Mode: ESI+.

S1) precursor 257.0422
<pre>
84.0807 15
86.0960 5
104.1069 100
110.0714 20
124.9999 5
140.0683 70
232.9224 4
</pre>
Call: Small ions: 110.0714 C5H8N3+. No formula scored well. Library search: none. RT 12 s.

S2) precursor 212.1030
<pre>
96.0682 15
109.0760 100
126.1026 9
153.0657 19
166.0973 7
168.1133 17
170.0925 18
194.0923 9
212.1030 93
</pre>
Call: Likely N-Acetyl-3-methylhistidine, CC(=O)NC(Cc1cncn1C)C(=O)O (C9H13N3O3, [M+H]+). RT 13 s.
Fragment ions: 212.1030: precursor | 194.0923: C9H12N3O2+ loss of H2O | 170.0925: C7H12N3O2+ loss of C2H2O | 168.1133: C8H14N3O+ loss of CO2 | 166.0973: C8H12N3O+ loss of CH2O2 | 153.0657: C7H9N2O2+ (*C(Cc1cncn1C)C(=O)O) | 126.1026: C6H12N3+ loss of C3H2O3 | 109.0760: C6H9N2+ loss of C3H5NO3
Chance of each structure for C9H13N3O3 [M+H]+: N-Acetyl-3-methylhistidine, CC(=O)NC(Cc1cncn1C)C(=O)O 71% | N-Acetyl-1-methyl-histidine, CC(=O)NC(Cc1cn(C)cn1)C(=O)O 7% | something else 22%

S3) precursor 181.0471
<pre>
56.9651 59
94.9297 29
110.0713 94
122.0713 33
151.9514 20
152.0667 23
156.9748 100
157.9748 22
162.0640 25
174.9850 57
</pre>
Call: Reads as inorganic or metal-containing ion. RT 13 s.

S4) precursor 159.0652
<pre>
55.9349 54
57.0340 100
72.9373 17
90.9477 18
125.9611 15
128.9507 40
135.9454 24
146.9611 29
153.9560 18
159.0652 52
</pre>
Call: Tentative composition C7H11O4+. Possibly formed in the source. RT 6 s.

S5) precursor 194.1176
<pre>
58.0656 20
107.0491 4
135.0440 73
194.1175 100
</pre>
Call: Tentatively (4-carboxyphenyl)methyl-trimethylazanium, C[N+](C)(C)Cc1ccc(C(=O)O)cc1 (C11H16NO2, [M]+). RT 2 s.
Fragment ions: 194.1175: precursor | 135.0440: C8H7O2+ loss of C3H9N | 107.0491: C7H7O+ loss of C4H9NO | 58.0656: C3H8N+ loss of C8H8O2
Chance of each structure for C11H16NO2 [M]+: (4-carboxyphenyl)methyl-trimethylazanium, C[N+](C)(C)Cc1ccc(C(=O)O)cc1 58% | (3-carboxyphenyl)methyl-trimethylazanium, C[N+](C)(C)Cc1cccc(C(=O)O)c1 6% | something else 36%

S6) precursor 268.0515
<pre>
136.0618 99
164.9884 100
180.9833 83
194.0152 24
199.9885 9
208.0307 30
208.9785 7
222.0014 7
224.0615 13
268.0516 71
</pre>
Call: Likely Ergothioneine, C[N+](C)(C)C(Cc1cnc([S-])[nH]1)C(=O)O (C9H15N3O2S, [M+K]+). Class: Carboxylic acids and derivatives. Another ion of the same compound would help confirm this. RT 15 s.
Fragment ions: 268.0516: precursor | 224.0615: C8H15KN3S+ loss of CO2 | 208.9785: C6H6KN2O2S+ (*C(Cc1cnc([S-])[nH]1)C(=O)O) | 208.0307: C7H11KN3S+ loss of C2H4O2 | 199.9885: C4H7KN3O2S+ loss of C5H8 | 194.0152: C6H9KN3S+ loss of C3H6O2 | 180.9833: C5H6KN2OS+ loss of C4H9NO | 164.9884: C5H6KN2S+ loss of C4H9NO2

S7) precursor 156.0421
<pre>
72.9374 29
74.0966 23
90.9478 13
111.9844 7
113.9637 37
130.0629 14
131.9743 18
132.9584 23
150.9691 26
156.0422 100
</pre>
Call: Reads as inorganic or metal-containing ion. This scan alone may not settle the call. RT 3 s.

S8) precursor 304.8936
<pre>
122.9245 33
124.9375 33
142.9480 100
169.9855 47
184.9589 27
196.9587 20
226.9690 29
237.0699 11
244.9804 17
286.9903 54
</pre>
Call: Reads as inorganic or metal-containing ion. RT 12 s.

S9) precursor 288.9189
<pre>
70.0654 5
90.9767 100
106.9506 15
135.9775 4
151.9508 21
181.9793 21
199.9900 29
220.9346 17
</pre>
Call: Reads as inorganic or metal-containing ion. RT 12 s.

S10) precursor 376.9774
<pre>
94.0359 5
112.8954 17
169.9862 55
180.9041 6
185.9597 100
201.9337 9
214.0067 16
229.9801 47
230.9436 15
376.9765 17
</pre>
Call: Reads as inorganic or metal-containing ion. RT 15 s.

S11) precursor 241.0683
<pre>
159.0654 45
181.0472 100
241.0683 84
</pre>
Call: Tentatively triacetin, CC(=O)OCC(COC(C)=O)OC(C)=O (C9H14O6, [M+Na]+). RT 2 s.
Fragment ions: 241.0683: precursor | 181.0472: C7H10NaO4+ loss of C2H4O2 | 159.0654: C7H11O4+ loss of C2H3NaO2
Chance of each structure for C9H14O6 [M+Na]+: triacetin, CC(=O)OCC(COC(C)=O)OC(C)=O 55% | dimethyl 3-acetyloxypentanedioate, COC(=O)CC(CC(=O)OC)OC(C)=O 9% | something else 36%

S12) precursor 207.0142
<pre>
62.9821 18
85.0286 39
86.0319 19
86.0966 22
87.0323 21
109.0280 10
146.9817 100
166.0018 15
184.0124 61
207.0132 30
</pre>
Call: Tentative composition C5H9KN2NaO3+. Another ion of the same compound would help confirm this. RT 14 s.
Fragment ions: 207.0132: precursor | 146.9817: C4H5KNaO2+ loss of CH4N2O | 85.0286: C4H5O2+ loss of CH4KN2NaO

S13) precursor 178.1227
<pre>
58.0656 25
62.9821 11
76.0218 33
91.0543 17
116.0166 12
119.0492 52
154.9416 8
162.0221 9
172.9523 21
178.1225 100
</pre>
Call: Ion C11H16NO+, likely [M]+ of C11H16NO; structure open. This scan alone may not settle the call. RT 15 s.
Fragment ions: 178.1225: precursor | 119.0492: C8H7O+ loss of C3H9N | 91.0543: C7H7+ loss of C4H9NO | 58.0656: C3H8N+ loss of C8H8O
Chance of each structure for C11H16NO [M]+: trimethyl(phenacyl)azanium, C[N+](C)(C)CC(=O)c1ccccc1 18% | (2-formylphenyl)methyl-trimethylazanium, C[N+](C)(C)Cc1ccccc1C=O 17% | (3-formylphenyl)methyl-trimethylazanium, C[N+](C)(C)Cc1cccc(C=O)c1 7% | something else 58%

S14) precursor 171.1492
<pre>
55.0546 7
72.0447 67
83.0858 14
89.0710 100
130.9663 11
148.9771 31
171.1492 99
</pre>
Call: Tentatively 3-Cyclohexyl-1,1-dimethylurea, CN(C)C(=O)NC1CCCCC1 (C9H18N2O, [M+H]+). RT 3 s.
Fragment ions: 171.1492: precursor | 89.0710: C3H9N2O+ loss of C6H10 | 83.0858: C6H11+ loss of C3H8N2O | 72.0447: C3H6NO+ loss of C6H13N | 55.0546: C4H7+ loss of C5H12N2O
Chance of each structure for C9H18N2O [M+H]+: 3-Cyclohexyl-1,1-dimethylurea, CN(C)C(=O)NC1CCCCC1 58% | something else 42%

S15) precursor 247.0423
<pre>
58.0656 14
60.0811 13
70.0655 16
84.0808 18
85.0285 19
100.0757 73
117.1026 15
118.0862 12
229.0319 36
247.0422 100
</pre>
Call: Losses from the precursor: H2O to 229.0319. Small ions: 85.0285 C4H5O2+. Candidate ion formulas, none certain: C5H15N2O5S2+ (82% of fragment height). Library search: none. RT 17 s.

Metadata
Species: Mus musculus
Mass spectrometer: Q Exactive
Study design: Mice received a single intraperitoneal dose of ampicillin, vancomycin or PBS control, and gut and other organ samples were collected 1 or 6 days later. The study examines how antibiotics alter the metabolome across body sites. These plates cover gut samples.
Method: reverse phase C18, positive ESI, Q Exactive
Extract: methanol-water (1:1)
Dataset: ABX 3D Mouse Plates 1-16
MassIVE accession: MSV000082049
